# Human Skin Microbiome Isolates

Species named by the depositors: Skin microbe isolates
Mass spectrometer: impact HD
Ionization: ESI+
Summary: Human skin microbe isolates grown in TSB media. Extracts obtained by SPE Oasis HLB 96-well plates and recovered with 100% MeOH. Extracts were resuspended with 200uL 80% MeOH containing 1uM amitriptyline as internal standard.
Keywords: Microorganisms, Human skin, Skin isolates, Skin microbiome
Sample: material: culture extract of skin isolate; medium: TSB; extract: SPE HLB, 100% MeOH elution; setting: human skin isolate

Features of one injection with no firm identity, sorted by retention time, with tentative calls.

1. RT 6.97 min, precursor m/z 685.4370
**above 10% of base peak** 311.2845,685.4374 [C42H63NaO4P+ (precursor)]
**below 10%** 120.9369,194.9815 [C6H5NaO4P+],297.2704,299.0478,355.0549,398.3532,565.5120,683.6413
Interpretation: Tentatively Tris(2,4-di-tert-butylphenyl)phosphate, CC(C)(C)c1ccc(OP(=O)(Oc2ccc(C(C)(C)C)cc2C(C)(C)C)Oc2ccc(C(C)(C)C)cc2C(C)(C)C)c(C(C)(C)C)c1 or a related isomer (C42H63O4P, [M+Na]+). Another ion of the same compound would help confirm this.

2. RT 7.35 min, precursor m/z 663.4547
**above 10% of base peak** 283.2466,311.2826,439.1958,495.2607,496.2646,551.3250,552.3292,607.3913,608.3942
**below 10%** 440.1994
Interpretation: Composition C42H64O4P+; not identified further. This scan alone may not settle the call. Much of the strong signal is not assigned to this ion.

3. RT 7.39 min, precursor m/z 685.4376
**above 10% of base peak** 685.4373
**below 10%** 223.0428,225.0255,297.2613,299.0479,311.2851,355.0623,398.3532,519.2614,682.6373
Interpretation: Ion formula probably C37H67O7P2+. This scan alone may not settle the call.

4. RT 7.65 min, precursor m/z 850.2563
**above 10% of base peak** 223.0453 [C7H11O8+],284.9966 [C6H7NO12+•],299.0486,355.0606,356.0612,357.0577,359.0190,360.0173 [C9H12O15+•],371.0926 [C23H15O5+],429.0818 [C21H17O10+]
Interpretation: Ion formula probably C42H44NO18+. Another ion of the same compound would help confirm this.

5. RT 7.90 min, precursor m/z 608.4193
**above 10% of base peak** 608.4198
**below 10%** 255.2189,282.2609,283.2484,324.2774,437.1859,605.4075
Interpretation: Ion formula probably C31H64NO6P2+. This scan alone may not settle the call.

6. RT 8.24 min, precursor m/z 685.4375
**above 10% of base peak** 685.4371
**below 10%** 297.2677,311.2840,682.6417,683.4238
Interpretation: Composition C42H63NaO4P+; not identified further. Another ion of the same compound would help confirm this.

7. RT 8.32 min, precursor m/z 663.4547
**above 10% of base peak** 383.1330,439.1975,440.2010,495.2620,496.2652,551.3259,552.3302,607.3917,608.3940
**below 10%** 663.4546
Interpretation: Composition C42H64O4P+; not identified further. This scan alone may not settle the call.

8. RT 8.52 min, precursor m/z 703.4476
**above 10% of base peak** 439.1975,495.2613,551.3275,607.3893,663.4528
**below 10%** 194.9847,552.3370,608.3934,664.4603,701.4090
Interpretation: Ion formula probably C42H65NaO5P+.

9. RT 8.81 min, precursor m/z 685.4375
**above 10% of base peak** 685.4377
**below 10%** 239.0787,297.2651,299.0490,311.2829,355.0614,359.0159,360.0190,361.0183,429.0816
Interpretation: Ion formula probably C42H63NaO4P+. Another ion of the same compound would help confirm this.

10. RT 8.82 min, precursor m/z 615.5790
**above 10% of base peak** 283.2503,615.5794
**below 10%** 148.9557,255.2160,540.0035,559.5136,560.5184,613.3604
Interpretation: Ion formula probably C38H76N2NaO2+. This scan alone may not settle the call.

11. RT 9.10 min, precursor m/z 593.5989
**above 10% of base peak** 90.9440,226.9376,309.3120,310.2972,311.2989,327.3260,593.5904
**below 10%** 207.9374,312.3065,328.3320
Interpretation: Ranked ion formulas (unconfirmed): C38H77N2O2+ 0.25.

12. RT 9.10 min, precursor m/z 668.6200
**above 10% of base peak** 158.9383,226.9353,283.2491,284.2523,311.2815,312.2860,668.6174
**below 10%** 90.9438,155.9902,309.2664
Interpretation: Ion formula probably C41H82NO5+. This spectrum alone may not be enough to confirm it.

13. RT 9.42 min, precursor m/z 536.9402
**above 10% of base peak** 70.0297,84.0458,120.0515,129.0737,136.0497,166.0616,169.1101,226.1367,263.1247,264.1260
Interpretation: Unassigned.

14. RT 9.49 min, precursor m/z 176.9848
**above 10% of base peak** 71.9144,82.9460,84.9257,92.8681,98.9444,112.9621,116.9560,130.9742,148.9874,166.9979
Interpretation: Likely inorganic or metal-containing ion.

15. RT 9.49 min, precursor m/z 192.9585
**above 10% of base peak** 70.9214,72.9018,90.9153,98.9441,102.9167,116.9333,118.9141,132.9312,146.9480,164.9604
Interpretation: Likely inorganic or metal-containing ion.

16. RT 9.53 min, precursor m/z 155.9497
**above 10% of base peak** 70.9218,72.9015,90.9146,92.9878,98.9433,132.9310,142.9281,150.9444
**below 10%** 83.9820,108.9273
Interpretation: Likely inorganic or metal-containing ion.

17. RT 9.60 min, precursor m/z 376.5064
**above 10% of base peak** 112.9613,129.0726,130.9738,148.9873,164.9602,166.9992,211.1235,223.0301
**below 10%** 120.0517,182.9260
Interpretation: Likely inorganic or metal-containing ion. This scan alone may not settle the call.

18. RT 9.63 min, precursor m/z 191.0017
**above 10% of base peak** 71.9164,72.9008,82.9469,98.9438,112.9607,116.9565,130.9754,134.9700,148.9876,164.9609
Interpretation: Likely inorganic or metal-containing ion.

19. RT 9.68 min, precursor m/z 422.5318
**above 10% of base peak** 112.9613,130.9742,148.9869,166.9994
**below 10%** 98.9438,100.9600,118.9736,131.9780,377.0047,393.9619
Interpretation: Likely inorganic or metal-containing ion.

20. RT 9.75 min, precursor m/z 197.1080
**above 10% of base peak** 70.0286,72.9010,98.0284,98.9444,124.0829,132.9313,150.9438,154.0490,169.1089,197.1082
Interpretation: No annotation.

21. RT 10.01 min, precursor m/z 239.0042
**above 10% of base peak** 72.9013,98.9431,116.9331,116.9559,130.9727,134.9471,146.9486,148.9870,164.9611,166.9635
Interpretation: Likely inorganic or metal-containing ion.
